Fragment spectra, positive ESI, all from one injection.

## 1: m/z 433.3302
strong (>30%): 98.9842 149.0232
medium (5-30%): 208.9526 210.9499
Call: Ion formula probably C27H45O4+. Some main peaks are unassigned, so the spectrum may be mixed. RT = 78.0 min

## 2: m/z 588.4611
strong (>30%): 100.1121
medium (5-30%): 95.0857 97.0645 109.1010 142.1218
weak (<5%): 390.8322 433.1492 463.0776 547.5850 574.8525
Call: Ranked ion formulas (unconfirmed): C36H62NO5+ (score 0.83, explains 66%). Under C36H62NO5+: fragments: 109.1010 C8H13+, 97.0645 C6H9O+, 95.0857 C7H11+. RT = 76.7 min

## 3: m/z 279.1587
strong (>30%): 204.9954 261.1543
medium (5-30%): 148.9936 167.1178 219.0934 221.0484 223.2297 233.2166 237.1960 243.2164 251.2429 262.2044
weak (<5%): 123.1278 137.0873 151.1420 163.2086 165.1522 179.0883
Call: Composition C16H23O4+; not identified further. A better scan would help confirm this. Some main peaks are unassigned, so the spectrum may be mixed. RT = 77.0 min

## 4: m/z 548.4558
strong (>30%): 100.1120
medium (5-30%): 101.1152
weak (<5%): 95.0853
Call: Low-mass fragments fit 100.1120 C6H14N+. Ranked ion formulas (unconfirmed): C36H58N3O+ (score 0.24, explains 49%). RT = 76.2 min

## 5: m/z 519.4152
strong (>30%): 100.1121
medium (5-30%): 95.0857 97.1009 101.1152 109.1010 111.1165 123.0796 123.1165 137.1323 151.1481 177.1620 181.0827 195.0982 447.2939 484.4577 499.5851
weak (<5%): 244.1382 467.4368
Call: Low-mass fragments fit 151.1481 C11H19+, 137.1323 C10H17+, 123.1165 C9H15+, 111.1165 C8H15+, 109.1010 C8H13+, 100.1121 C6H14N+, 97.1009 C7H13+, 95.0857 C7H11+. Ranked ion formulas (unconfirmed): C31H55N2O4+ (score 0.19, explains 58%). RT = 76.0 min

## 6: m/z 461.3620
strong (>30%): 149.0232 [C8H5O3+]
medium (5-30%): 100.1123 387.1704
weak (<5%): 461.3680
Call: C29H49O4+; most likely C29H48O4 as [M+H]+. No structure assigned. Estimated probability 0.91. RT = 76.1 min.
Possible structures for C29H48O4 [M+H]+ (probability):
- 1-O-decyl 2-O-undecyl benzene-1,2-dicarboxylate, CCCCCCCCCCCOC(=O)c1ccccc1C(=O)OCCCCCCCCCC (0.16)
- 2-henicosoxycarbonylbenzoic acid, CCCCCCCCCCCCCCCCCCCCCOC(=O)c1ccccc1C(=O)O (0.10)
- 2-O-heptan-2-yl 1-O-tetradecyl benzene-1,2-dicarboxylate, CCCCCCCCCCCCCCOC(=O)c1ccccc1C(=O)OC(C)CCCCC (0.03)
- something else (0.71)

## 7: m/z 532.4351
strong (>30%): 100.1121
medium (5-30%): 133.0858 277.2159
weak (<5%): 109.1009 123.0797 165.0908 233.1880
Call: Ranked ion formulas (unconfirmed): C33H58NO4+ (score 0.70, explains 66%). Under C33H58NO4+: fragments: 277.2159 C18H29O2+, 165.0908 C10H13O2+, 100.1121 C6H14N+. RT = 77.8 min

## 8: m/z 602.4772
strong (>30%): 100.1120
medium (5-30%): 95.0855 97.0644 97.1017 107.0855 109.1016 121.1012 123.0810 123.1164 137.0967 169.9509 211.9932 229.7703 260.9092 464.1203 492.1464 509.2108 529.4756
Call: Ranked ion formulas (unconfirmed): C37H64NO5+ (score 0.74, explains 67%). Under C37H64NO5+: fragment formulas: 137.0967 C9H13O+, 123.1164 C9H15+, 123.0810 C8H11O+, 121.1012 C9H13+, 109.1016 C8H13+, 107.0855 C8H11+, 97.1017 C7H13+, 97.0644 C6H9O+, 95.0855 C7H11+. RT = 77.0 min

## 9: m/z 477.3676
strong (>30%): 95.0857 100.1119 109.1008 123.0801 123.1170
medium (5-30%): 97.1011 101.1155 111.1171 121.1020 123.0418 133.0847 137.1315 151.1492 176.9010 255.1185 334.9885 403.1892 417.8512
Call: Low-mass fragments fit 123.1170 C9H15+, 111.1171 C8H15+, 109.1008 C8H13+, 100.1119 C6H14N+, 97.1011 C7H13+, 95.0857 C7H11+. Ranked ion formulas (unconfirmed): C28H49N2O4+ (score 0.25, explains 44%). RT = 77.5 min

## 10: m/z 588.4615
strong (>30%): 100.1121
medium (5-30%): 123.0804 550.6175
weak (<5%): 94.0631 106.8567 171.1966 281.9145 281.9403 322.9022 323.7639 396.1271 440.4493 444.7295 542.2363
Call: Low-mass fragments fit 123.0804 C8H11O+, 100.1121 C6H14N+. Ranked ion formulas (unconfirmed): C36H62NO5+ (score 0.09, explains 33%). RT = 77.9 min

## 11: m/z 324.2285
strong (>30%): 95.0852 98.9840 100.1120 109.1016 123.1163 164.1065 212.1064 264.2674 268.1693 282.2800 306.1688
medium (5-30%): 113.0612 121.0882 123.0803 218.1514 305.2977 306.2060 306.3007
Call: Low-mass fragments fit 123.1163 C9H15+, 123.0803 C8H11O+, 109.1016 C8H13+, 100.1120 C6H14N+, 95.0852 C7H11+. RT = 76.5 min

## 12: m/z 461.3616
strong (>30%): 149.0231 [C8H5O3+]
medium (5-30%): 100.1120 387.1716
weak (<5%): 101.1154 167.0323
Call: C29H49O4+; most likely C29H48O4 as [M+H]+. No structure assigned. Class: Benzene and substituted derivatives. Estimated probability 0.92. RT = 77.1 min.
Possible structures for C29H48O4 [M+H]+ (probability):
- 1-O-decyl 2-O-undecyl benzene-1,2-dicarboxylate, CCCCCCCCCCCOC(=O)c1ccccc1C(=O)OCCCCCCCCCC (0.16)
- 2-henicosoxycarbonylbenzoic acid, CCCCCCCCCCCCCCCCCCCCCOC(=O)c1ccccc1C(=O)O (0.10)
- 2-O-heptan-2-yl 1-O-tetradecyl benzene-1,2-dicarboxylate, CCCCCCCCCCCCCCOC(=O)c1ccccc1C(=O)OC(C)CCCCC (0.03)
- something else (0.71)

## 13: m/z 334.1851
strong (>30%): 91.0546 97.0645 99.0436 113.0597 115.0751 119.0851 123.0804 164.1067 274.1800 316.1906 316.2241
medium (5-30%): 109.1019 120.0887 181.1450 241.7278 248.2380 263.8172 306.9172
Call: Low-mass fragments fit 123.0804 C8H11O+, 119.0851 C9H11+, 115.0751 C6H11O2+, 113.0597 C6H9O2+, 91.0546 C7H7+. Possible markers: 91.0546 (benzyl or tropylium). RT = 76.3 min

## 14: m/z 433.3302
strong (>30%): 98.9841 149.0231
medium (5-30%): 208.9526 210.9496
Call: Ion formula probably C27H45O4+. Some main peaks are unassigned, so the spectrum may be mixed. RT = 76.9 min

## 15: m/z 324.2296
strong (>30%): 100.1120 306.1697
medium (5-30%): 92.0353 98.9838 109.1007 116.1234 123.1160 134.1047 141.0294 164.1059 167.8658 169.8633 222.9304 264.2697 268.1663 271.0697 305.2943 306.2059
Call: Low-mass fragments fit 141.0294 C5H5N2O3+, 123.1160 C9H15+, 109.1007 C8H13+, 100.1120 C6H14N+. RT = 77.7 min

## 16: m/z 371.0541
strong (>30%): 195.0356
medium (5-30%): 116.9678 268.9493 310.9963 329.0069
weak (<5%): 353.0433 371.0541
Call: Reads as metal adduct ion. A better scan would help confirm this. Estimated probability 0.75. RT = 77.4 min

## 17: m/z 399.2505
strong (>30%): 199.0725 [C6H16O5P+]
medium (5-30%): 98.9840 [H4O4P+] 100.1120 101.0597 [C5H9O2+] 101.0960 [C6H13O+] 111.0439 [C6H7O2+] 124.9998 [C2H6O4P+] 129.0544 [C6H9O3+] 143.0100 [C2H8O5P+] 213.0546 299.1612 [C12H28O6P+] 381.3147 399.2452
weak (<5%): 101.1149 243.0982 267.1195 343.0734
Call: [M+H]+ of C18H39O7P; probably Tri(butoxyethyl)phosphate, CCCCOCCOP(=O)(OCCOCCCC)OCCOCCCC or a near isomer. Class: Organic phosphoric acids and derivatives. Estimated probability 0.87. RT = 76.5 min.
Possible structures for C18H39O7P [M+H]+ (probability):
- Tri(butoxyethyl)phosphate, CCCCOCCOP(=O)(OCCOCCCC)OCCOCCCC (0.44)
- something else (0.56)

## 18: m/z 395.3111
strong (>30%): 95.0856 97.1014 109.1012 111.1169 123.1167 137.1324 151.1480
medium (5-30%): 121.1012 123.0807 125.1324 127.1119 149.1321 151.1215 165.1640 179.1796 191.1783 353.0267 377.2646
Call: Low-mass fragments fit 165.1640 C12H21+, 151.1480 C11H19+, 149.1321 C11H17+, 137.1324 C10H17+, 127.1119 C8H15O+, 125.1324 C9H17+, 123.1167 C9H15+, 123.0807 C8H11O+, 121.1012 C9H13+, 111.1169 C8H15+, 109.1012 C8H13+, 97.1014 C7H13+, 95.0856 C7H11+. RT = 77.4 min

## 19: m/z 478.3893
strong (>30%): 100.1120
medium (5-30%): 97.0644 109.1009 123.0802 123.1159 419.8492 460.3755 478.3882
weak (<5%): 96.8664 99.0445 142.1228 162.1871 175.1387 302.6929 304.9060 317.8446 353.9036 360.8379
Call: Ranked ion formulas (unconfirmed): C29H52NO4+ (score 0.76, explains 47%). The first would be C29H51NO4 as [M+H]+. Under C29H52NO4+: fragments: 142.1228 C8H16NO+, 123.1159 C9H15+, 123.0802 C8H11O+, 109.1009 C8H13+, 100.1120 C6H14N+, 97.0644 C6H9O+. RT = 77.0 min

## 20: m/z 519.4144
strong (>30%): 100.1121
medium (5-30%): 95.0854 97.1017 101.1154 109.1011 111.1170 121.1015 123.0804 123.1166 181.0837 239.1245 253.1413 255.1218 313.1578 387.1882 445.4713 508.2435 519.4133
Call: Low-mass fragments fit 123.1166 C9H15+, 123.0804 C8H11O+, 121.1015 C9H13+, 111.1170 C8H15+, 109.1011 C8H13+, 100.1121 C6H14N+, 97.1017 C7H13+, 95.0854 C7H11+. Ranked ion formulas (unconfirmed): C31H55N2O4+ (score 0.28, explains 49%). RT = 78.2 min

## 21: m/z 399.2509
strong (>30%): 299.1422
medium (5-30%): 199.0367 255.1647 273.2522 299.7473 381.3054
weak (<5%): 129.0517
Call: Composition C18H40O7P+; not identified further. A better scan would help confirm this. Some main peaks are unassigned, so the spectrum may be mixed. RT = 77.6 min

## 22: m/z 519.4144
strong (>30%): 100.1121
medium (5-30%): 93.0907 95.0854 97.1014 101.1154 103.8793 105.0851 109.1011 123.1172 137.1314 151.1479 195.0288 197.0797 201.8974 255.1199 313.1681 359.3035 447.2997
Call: Low-mass fragments fit 151.1479 C11H19+, 123.1172 C9H15+, 109.1011 C8H13+, 100.1121 C6H14N+, 97.1014 C7H13+, 95.0854 C7H11+. Ranked ion formulas (unconfirmed): C31H55N2O4+ (score 0.36, explains 48%). RT = 77.2 min

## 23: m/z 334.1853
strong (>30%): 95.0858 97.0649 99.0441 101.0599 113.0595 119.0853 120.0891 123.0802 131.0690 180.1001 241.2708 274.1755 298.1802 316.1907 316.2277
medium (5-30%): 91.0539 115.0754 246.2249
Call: Ion formula probably C15H28NO7+. This spectrum alone may not be enough to confirm it. RT = 77.4 min

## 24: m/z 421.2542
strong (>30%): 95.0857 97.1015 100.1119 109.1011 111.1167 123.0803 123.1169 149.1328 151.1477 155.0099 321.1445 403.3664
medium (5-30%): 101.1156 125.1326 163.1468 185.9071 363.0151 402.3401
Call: Low-mass fragments fit 151.1477 C11H19+, 149.1328 C11H17+, 125.1326 C9H17+, 123.1169 C9H15+, 123.0803 C8H11O+, 111.1167 C8H15+, 109.1011 C8H13+, 100.1119 C6H14N+, 97.1015 C7H13+, 95.0857 C7H11+. RT = 77.6 min

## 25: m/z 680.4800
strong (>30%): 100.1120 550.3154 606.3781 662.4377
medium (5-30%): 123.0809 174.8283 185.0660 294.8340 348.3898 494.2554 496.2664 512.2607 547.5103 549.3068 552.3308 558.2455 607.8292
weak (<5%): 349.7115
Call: Low-mass fragments fit 123.0809 C8H11O+, 100.1120 C6H14N+. RT = 76.4 min

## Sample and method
Organism or sample type: Mus musculus
Acquired on: LTQ Orbitrap Velos Pro
Study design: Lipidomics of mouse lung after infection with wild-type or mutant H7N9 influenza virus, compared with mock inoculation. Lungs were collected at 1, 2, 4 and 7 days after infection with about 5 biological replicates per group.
This injection: time: 1 days; method: lipidomics LC-MS/MS positive mode, LTQ Orbitrap Velos Pro; material: lung
Data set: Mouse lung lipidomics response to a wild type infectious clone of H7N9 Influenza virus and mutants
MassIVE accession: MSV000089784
